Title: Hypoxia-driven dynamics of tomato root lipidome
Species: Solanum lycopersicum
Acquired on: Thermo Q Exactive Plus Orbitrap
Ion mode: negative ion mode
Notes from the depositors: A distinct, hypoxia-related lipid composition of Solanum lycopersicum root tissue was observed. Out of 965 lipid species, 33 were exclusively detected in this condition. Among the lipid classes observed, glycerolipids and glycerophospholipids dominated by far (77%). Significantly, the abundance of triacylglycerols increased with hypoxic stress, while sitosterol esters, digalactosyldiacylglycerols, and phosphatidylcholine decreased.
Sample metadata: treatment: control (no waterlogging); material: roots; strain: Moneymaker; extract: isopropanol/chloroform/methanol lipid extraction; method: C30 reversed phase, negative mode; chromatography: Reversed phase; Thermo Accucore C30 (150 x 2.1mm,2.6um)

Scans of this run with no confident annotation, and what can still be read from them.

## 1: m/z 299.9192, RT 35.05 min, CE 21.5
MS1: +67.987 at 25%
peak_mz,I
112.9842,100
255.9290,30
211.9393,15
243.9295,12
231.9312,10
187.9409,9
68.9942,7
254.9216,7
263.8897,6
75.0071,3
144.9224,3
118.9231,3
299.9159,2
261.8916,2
Likely inorganic or metal-containing ion.

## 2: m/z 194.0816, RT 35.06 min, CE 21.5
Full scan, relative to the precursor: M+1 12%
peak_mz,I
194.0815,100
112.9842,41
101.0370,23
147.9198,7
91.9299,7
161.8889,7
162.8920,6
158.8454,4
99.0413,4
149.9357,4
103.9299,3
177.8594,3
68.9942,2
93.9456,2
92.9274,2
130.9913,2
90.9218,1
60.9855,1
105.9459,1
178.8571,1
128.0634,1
Likely inorganic or metal-containing ion. A better scan would help confirm this.

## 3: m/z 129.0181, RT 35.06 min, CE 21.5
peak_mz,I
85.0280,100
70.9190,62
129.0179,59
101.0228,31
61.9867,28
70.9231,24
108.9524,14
Likely inorganic or metal-containing ion. A better scan would help confirm this. The spectrum may be mixed.
